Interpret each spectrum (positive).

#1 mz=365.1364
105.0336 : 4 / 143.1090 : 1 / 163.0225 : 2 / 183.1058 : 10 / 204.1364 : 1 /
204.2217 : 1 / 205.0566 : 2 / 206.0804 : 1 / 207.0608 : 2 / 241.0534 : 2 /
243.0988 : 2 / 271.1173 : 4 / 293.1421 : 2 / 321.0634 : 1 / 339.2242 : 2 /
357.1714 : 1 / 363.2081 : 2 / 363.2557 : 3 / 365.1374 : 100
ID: Tentative composition C20H22NaO5+. A better scan would help confirm this. Observed at 86 s.

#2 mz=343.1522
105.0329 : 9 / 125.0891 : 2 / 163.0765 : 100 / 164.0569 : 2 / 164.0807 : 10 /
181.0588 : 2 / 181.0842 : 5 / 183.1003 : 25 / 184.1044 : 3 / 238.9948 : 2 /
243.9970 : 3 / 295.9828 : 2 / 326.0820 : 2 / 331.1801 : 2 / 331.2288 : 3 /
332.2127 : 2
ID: Tentatively Di(propylene glycol) dibenzoate, CC(COCC(C)OC(=O)c1ccccc1)OC(=O)c1ccccc1 or a related isomer (C20H22O5, [M+H]+). (p = 0.60). Observed at 101 s.
Structure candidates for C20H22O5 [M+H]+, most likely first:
Di(propylene glycol) dibenzoate, CC(COCC(C)OC(=O)c1ccccc1)OC(=O)c1ccccc1, p=0.30
2-(2-benzoyloxypropoxy)propyl benzoate, CC(COC(=O)c1ccccc1)OCC(C)OC(=O)c1ccccc1, p=0.20
3-(3-benzoyloxypropoxy)propyl benzoate, O=C(OCCCOCCCOC(=O)c1ccccc1)c1ccccc1, p=0.10
3-(2-benzoyloxypropoxy)propyl benzoate, CC(COCCCOC(=O)c1ccccc1)OC(=O)c1ccccc1, p=0.04
none of these, p=0.36
Peaks:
105.0329 C7H5O+
163.0765 C10H11O2+
181.0842 C10H13O3+
183.1003 C10H15O3+

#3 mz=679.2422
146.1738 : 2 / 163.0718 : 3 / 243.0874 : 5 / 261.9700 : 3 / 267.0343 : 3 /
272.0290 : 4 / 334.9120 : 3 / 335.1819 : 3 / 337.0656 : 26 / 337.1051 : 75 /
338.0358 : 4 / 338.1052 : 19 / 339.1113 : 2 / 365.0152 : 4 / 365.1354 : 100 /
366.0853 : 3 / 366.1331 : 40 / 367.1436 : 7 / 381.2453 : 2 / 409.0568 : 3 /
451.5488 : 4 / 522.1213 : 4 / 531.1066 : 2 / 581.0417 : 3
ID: Tentative composition C35H35N8O5S+. A better scan would help confirm this. (p = 0.68). Observed at 89 s.
Structure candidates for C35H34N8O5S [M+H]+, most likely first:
[C-]#[N+]C(=Cc1cc2c(s1)-c1ccc(N(C)CCOC(=O)NCc3ccc(COc4nc(N)nc5nc[nH]c45)cc3)cc1C2(C)C)C(=O)OC, p=0.19
COC(=O)C(C#N)=Cc1cc2c(s1)-c1ccc(N(C)CCOC(=O)NCc3ccc(COc4nc(N)nc5nc[nH]c45)cc3)cc1C2(C)C, p=0.09
none of these, p=0.72

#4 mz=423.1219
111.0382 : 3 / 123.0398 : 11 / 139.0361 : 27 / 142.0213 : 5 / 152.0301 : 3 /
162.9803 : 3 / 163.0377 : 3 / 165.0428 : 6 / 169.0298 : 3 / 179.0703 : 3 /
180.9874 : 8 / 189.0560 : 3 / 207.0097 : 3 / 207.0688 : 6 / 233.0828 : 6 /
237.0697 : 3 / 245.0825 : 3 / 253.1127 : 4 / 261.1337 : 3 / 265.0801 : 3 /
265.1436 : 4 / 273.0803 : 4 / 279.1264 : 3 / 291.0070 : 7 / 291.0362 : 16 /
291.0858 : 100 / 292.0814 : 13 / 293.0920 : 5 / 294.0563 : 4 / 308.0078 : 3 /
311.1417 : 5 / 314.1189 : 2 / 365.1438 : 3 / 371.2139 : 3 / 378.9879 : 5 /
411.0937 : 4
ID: Tentative formulas, best first: C19H23N2O7S+ (93% of fragment height). Observed at 108 s.

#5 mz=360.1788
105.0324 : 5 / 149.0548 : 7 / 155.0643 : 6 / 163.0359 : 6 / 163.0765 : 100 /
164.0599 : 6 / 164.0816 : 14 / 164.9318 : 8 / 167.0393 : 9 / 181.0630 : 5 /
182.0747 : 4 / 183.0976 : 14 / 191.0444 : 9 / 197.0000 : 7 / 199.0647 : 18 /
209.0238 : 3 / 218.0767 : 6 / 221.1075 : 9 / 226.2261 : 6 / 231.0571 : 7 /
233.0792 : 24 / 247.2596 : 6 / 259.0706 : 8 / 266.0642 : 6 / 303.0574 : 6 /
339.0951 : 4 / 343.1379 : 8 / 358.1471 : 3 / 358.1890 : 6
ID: Tentatively Di(propylene glycol) dibenzoate, CC(COCC(C)OC(=O)c1ccccc1)OC(=O)c1ccccc1 or a related isomer (C20H22O5, [M+NH4]+). A better scan would help confirm this. (p = 0.60). Observed at 103 s.
Structure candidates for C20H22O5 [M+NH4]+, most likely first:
Di(propylene glycol) dibenzoate, CC(COCC(C)OC(=O)c1ccccc1)OC(=O)c1ccccc1, p=0.26
2-(2-benzoyloxypropoxy)propyl benzoate, CC(COC(=O)c1ccccc1)OCC(C)OC(=O)c1ccccc1, p=0.09
2-(1-benzoyloxypropan-2-yloxy)propyl benzoate, CC(COC(=O)c1ccccc1)OC(C)COC(=O)c1ccccc1, p=0.08
3-(3-benzoyloxypropoxy)propyl benzoate, O=C(OCCCOCCCOC(=O)c1ccccc1)c1ccccc1, p=0.06
none of these, p=0.51
Peaks:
105.0324 C7H5O+
163.0765 C10H11O2+
181.0630 C13H9O+
233.0792 C13H13O4+

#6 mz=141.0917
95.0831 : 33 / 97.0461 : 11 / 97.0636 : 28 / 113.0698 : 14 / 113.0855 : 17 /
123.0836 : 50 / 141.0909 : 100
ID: The ion is C8H13O2+. A better scan would help confirm this. Observed at 97 s.

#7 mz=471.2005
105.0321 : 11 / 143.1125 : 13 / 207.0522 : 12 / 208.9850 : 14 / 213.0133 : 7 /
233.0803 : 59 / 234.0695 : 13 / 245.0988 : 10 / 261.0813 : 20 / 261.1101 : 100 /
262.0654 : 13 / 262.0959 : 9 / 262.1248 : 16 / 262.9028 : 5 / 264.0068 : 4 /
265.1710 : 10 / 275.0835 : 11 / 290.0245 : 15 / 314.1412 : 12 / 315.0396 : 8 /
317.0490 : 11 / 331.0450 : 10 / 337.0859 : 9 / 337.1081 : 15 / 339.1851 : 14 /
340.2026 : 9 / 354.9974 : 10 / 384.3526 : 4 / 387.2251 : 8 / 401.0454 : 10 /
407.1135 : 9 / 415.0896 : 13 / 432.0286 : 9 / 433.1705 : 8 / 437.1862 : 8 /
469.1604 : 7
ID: Ion C24H32NaO8+, likely [M+Na]+ of C24H32O8; structure open. A better scan would help confirm this. (p = 0.74). Observed at 104 s.
Peaks:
207.0522 C7H11O7+
331.0450 C14H12NaO8+
337.0859 C14H18NaO8+
337.1081 C18H18NaO5+

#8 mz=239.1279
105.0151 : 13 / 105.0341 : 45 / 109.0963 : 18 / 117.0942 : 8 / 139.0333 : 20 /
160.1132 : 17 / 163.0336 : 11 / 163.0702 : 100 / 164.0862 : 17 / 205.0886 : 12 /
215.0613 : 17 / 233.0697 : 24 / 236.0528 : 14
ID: The ion is C13H19O4+. A better scan would help confirm this. Some main peaks are unassigned, so the spectrum may be mixed. Observed at 97 s.

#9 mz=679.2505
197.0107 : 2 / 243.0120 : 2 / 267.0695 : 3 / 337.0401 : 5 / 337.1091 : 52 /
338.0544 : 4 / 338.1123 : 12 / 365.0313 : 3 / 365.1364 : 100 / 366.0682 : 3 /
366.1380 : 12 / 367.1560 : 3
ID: Tentative composition C35H35N8O5S+. A better scan would help confirm this. (p = 0.57). Observed at 93 s.
Structure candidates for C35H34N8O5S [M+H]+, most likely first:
[C-]#[N+]C(=Cc1cc2c(s1)-c1ccc(N(C)CCOC(=O)NCc3ccc(COc4nc(N)nc5nc[nH]c45)cc3)cc1C2(C)C)C(=O)OC, p=0.19
COC(=O)C(C#N)=Cc1cc2c(s1)-c1ccc(N(C)CCOC(=O)NCc3ccc(COc4nc(N)nc5nc[nH]c45)cc3)cc1C2(C)C, p=0.06
none of these, p=0.75

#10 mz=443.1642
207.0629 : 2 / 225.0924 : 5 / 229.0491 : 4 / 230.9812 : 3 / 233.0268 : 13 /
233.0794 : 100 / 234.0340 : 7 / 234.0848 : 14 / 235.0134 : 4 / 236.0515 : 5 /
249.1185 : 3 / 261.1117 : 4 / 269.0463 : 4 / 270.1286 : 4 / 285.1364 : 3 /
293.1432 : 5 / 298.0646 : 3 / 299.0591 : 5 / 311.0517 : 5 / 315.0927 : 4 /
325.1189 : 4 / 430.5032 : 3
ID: Tentative composition C22H28NaO8+. A better scan would help confirm this. (p = 0.89). Observed at 109 s.
Peaks:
225.0924 C15H13O2+
311.0517 C15H12NaO6+

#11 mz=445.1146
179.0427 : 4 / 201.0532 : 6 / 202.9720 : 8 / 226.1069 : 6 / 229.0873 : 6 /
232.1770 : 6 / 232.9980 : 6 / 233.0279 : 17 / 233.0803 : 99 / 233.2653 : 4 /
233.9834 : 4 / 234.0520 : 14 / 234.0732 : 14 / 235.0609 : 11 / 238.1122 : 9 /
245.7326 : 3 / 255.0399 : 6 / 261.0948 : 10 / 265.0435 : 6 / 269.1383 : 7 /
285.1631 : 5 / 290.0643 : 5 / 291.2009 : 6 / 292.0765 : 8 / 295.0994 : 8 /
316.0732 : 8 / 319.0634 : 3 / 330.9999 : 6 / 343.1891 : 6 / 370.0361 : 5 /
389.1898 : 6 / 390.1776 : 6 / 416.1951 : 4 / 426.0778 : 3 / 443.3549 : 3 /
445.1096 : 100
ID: Ion C20H22NaO10+, likely [M+Na]+ of C20H22O10; structure open. This ion alone may not settle the call. (p = 0.75). Observed at 110 s.
Peaks:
229.0873 C14H13O3+
235.0609 C12H11O5+
445.1096 C20H22NaO10+ precursor

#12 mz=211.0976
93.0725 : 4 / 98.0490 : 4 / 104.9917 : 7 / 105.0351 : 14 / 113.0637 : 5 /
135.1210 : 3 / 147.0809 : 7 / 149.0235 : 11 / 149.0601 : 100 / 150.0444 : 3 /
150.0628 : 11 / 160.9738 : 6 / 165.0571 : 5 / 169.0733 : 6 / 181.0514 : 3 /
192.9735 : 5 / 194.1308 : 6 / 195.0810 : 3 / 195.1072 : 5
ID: Likely 2-(2-Hydroxyethoxy)ethyl benzoate, O=C(OCCOCCO)c1ccccc1 (C11H14O4, [M+H]+). Likely class: Benzene and substituted derivatives. A better scan would help confirm this. (p = 0.71). Observed at 110 s.
Structure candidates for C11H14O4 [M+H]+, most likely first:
2-(2-Hydroxyethoxy)ethyl benzoate, O=C(OCCOCCO)c1ccccc1, p=0.71
none of these, p=0.29
Peaks:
105.0351 C7H5O+ benzoyl
147.0809 C10H11O+
149.0235 C8H5O3+
149.0601 C9H9O2+

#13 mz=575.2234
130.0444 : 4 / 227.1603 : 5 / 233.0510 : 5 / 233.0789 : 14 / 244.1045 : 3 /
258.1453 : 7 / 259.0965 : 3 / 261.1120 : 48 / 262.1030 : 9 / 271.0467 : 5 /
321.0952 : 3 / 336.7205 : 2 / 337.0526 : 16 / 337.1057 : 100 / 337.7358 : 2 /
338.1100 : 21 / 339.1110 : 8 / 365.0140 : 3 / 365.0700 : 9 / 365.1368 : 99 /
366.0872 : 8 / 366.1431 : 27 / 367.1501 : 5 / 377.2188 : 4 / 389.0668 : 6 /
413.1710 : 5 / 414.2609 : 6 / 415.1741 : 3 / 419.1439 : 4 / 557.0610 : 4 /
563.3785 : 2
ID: Ion C31H36NaO9+, likely [M+Na]+ of C31H36O9; structure open. (p = 0.76). Observed at 95 s.
Peaks:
227.1603 C11H24NaO3+
271.0467 C11H11O8+
367.1501 C20H24NaO5+
389.0668 C20H14NaO7+
413.1710 C25H26NaO4+

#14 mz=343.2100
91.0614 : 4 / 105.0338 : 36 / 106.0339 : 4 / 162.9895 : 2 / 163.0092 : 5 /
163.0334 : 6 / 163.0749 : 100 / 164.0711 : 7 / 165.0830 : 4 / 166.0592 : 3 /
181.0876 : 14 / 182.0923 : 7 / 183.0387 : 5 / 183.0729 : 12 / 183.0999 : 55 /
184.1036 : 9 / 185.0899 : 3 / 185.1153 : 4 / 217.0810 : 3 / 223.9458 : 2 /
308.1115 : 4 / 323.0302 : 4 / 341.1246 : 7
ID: The ion is C16H32NaO6+. A better scan would help confirm this. (p = 0.95). Observed at 89 s.
Peaks:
105.0338 C7H5O+
181.0876 C10H13O3+

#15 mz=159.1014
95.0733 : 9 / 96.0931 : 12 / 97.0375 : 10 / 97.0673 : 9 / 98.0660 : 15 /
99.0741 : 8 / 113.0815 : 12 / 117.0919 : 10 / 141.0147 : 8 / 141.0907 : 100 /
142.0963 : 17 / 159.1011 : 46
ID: Ion C8H15O3+, likely [M+H]+ of C8H14O3; structure open. (p = 0.79). Observed at 97 s.
Structure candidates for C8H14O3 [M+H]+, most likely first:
4,4-dimethyl-2,3,8-trioxabicyclo[3.3.1]nonane, CC1(C)OOC2CC1CCO2, p=0.10
1,6-dimethyl-7,8,9-trioxabicyclo[4.2.1]nonane, CC12CCCCC(C)(OO1)O2, p=0.05
1,2,2-trimethyl-6,7,8-trioxabicyclo[3.2.1]octane, CC1(C)CCC2OOC1(C)O2, p=0.03
none of these, p=0.82
Peaks:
117.0919 C6H13O2+
141.0907 C8H13O2+
159.1011 C8H15O3+ precursor

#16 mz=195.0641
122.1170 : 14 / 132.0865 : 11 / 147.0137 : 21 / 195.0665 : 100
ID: Tentative composition C10H11O4+. A better scan would help confirm this. Observed at 100 s.

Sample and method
Sample origin: Homo sapiens
Acquired on: maXis
Preparation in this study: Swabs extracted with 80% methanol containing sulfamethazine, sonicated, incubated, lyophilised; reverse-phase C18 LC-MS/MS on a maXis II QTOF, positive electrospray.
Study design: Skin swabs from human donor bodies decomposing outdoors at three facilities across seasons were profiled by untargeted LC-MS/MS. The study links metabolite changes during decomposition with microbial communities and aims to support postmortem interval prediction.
Run details: clinical group: deceased; method: reverse phase C18, positive ESI, maXis II; material: skin swab; extract: 80% methanol; treatment: decomposition of donor body outdoors
Study: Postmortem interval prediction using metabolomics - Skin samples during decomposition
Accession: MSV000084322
